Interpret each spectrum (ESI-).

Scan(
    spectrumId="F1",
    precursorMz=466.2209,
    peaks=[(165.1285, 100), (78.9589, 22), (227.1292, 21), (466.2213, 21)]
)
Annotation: A weak lead: LPC 12:2;O2, C20H38NO9P, [M-H]-. Estimated probability 0.65.
Assigned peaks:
- 466.2213 precursor
- 227.1292 C12H19O4-
- 165.1285 C11H17O-
- 78.9589 O3P-

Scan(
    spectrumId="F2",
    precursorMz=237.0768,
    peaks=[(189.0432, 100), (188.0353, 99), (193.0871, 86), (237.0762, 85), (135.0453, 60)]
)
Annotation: Ion C12H13O5-, likely [M-H]- of C12H14O5; structure open.

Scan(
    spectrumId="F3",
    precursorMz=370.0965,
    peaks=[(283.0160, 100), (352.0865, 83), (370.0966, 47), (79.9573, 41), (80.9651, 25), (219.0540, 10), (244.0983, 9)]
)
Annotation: Ion C16H20NO7S-, likely [M-H]- of C16H21NO7S; structure open. Estimated probability 0.73.
Assigned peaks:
- 370.0966 precursor
- 352.0865 C16H18NO6S- (loss of H2O)
- 283.0160 C11H9NO6S-•
- 244.0983 C14H14NO3-
- 219.0540 C11H9NO4-•
- 80.9651 HO3S-

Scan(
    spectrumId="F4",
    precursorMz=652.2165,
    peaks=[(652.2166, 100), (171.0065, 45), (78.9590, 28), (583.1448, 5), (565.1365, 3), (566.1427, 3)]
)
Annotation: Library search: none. Formula candidates: C30H39NO13P- (100% of fragment height). The first would be C30H40NO13P as [M-H]-. If C30H39NO13P-: main product ions: 566.1427 C25H29NO12P-, 171.0065 C3H8O6P-, 78.9590 O3P-.

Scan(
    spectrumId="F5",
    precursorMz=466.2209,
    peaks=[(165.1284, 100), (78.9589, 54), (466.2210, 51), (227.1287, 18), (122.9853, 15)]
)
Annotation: A weak lead: LPC 12:2;O2, C20H38NO9P, [M-H]-. Estimated probability 0.65.
Assigned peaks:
- 466.2210 precursor
- 227.1287 C12H19O4-
- 165.1284 C11H17O-
- 122.9853 C2H4O4P-
- 78.9589 O3P-

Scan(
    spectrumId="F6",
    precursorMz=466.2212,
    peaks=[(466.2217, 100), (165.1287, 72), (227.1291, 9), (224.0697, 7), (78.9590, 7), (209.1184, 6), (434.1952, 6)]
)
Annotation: A weak lead: LPC 12:2;O2, C20H38NO9P, [M-H]-. This scan alone may not settle the call. Estimated probability 0.61.
Assigned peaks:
- 466.2217 precursor
- 434.1952 C19H33NO8P- (loss of CH4O)
- 227.1291 C12H19O4-
- 224.0697 C7H15NO5P-
- 209.1184 C12H17O3-
- 165.1287 C11H17O-
- 78.9590 O3P-

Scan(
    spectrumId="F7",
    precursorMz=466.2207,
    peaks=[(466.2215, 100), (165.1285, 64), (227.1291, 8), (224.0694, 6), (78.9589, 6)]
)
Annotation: A weak lead: LPC 12:2;O2, C20H38NO9P, [M-H]-. Estimated probability 0.65.
Assigned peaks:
- 466.2215 precursor
- 227.1291 C12H19O4-
- 224.0694 C7H15NO5P-
- 165.1285 C11H17O-
- 78.9589 O3P-

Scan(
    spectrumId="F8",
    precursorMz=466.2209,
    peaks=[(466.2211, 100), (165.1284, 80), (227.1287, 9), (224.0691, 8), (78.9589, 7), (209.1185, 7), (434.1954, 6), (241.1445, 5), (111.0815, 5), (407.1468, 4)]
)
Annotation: A weak lead: LPC 12:2;O2, C20H38NO9P, [M-H]-. This scan alone may not settle the call. Estimated probability 0.61.
Assigned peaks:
- 466.2211 precursor
- 434.1954 C19H33NO8P- (loss of CH4O)
- 407.1468 C17H28O9P- (loss of C3H9N)
- 241.1445 C13H21O4-
- 227.1287 C12H19O4-
- 224.0691 C7H15NO5P-
- 209.1185 C12H17O3-
- 165.1284 C11H17O-
- 111.0815 C7H11O-
- 78.9589 O3P-

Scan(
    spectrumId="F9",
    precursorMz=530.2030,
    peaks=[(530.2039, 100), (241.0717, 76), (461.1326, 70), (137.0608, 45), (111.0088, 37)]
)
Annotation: Tentative composition C27H32NO10-. Estimated probability 0.79.
Assigned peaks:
- 530.2039 precursor
- 461.1326 C22H23NO10-•
- 241.0717 C11H13O6-
- 137.0608 C8H9O2-
- 111.0088 C5H3O3-

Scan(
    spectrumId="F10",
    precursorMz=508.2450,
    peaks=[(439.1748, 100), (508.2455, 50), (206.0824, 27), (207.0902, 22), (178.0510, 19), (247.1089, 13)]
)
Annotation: Ion C28H34N3O6-, likely [M-H]- of C28H35N3O6; structure open. Estimated probability 0.73.
Assigned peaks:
- 508.2455 precursor
- 439.1748 C23H25N3O6-•
- 247.1089 C13H15N2O3-
- 207.0902 C11H13NO3-•
- 206.0824 C11H12NO3-
- 178.0510 C9H8NO3-

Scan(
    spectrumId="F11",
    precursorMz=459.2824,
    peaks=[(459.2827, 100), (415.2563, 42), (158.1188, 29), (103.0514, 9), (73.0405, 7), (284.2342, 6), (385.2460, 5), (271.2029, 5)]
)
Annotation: Tentative composition C21H39N4O7-. Estimated probability 0.82.
Assigned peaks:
- 459.2827 precursor
- 415.2563 C19H35N4O6- (loss of C2H4O)
- 385.2460 C18H33N4O5- (loss of C3H6O2)
- 284.2342 C15H30N3O2-
- 271.2029 C14H27N2O3-
- 158.1188 C8H16NO2-
- 103.0514 C3H7N2O2-
- 73.0405 C2H5N2O-

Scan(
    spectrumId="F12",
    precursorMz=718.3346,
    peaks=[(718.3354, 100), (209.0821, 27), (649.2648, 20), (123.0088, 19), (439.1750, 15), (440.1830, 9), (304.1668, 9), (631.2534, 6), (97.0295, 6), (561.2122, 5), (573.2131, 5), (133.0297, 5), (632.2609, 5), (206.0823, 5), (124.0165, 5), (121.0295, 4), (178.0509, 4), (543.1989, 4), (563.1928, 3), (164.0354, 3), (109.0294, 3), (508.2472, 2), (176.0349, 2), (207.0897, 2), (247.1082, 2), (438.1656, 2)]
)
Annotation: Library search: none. Formula candidates: C40H52N3O5S2- (100% of fragment height). The first would be C40H53N3O5S2 as [M-H]-. If C40H52N3O5S2-: fragment formulas: 632.2609 C35H42N3O4S2-, 573.2131 C34H37O4S2-, 563.1928 C32H35O5S2-, 543.1989 C28H35N2O5S2-, 508.2472 C29H38N3OS2-, 440.1830 C24H30N3OS2-, 439.1750 C29H27O2S-, 304.1668 C16H22N3O3-, 247.1082 C13H15N2O3-, 209.0821 C11H13O4-, 206.0823 C11H12NO3-, 178.0509 C9H8NO3-, 176.0349 C9H6NO3-, 164.0354 C8H6NO3-, 133.0297 C8H5O2-, 121.0295 C7H5O2-, 109.0294 C6H5O2-, 97.0295 C5H5O2-.

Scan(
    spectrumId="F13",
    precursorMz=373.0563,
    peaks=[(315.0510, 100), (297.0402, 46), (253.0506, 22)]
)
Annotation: Ion C18H13O9-, likely [M-H]- of C18H14O9; structure open. Estimated probability 0.77.
Assigned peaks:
- 315.0510 C16H11O7- (loss of C2H2O2)
- 297.0402 C16H9O6- (loss of C2H4O3)
- 253.0506 C15H9O4-

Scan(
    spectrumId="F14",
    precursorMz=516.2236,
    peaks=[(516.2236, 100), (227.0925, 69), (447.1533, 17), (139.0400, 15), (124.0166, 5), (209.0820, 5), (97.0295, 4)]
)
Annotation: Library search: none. Formula candidates: C27H34NO9- (100% of fragment height). The first would be C27H35NO9 as [M-H]-. If C27H34NO9-: peaks explained: 227.0925 C11H15O5-, 209.0820 C11H13O4-, 139.0400 C7H7O3-, 97.0295 C5H5O2-.

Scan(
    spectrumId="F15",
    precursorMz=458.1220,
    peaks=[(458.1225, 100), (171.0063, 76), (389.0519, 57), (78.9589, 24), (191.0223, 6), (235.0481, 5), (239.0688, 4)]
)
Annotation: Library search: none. Formula candidates: C19H25NO10P- (100% of fragment height). The first would be C19H26NO10P as [M-H]-. If C19H25NO10P-: fragment formulas: 239.0688 C8H16O6P-, 171.0063 C3H8O6P-, 78.9589 O3P-.

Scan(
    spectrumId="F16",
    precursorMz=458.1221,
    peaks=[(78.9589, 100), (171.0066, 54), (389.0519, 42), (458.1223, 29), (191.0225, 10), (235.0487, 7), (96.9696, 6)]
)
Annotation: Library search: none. Formula candidates: C19H25NO10P- (100% of fragment height). The first would be C19H26NO10P as [M-H]-. If C19H25NO10P-: main product ions: 171.0066 C3H8O6P-, 96.9696 H2O4P-, 78.9589 O3P-.
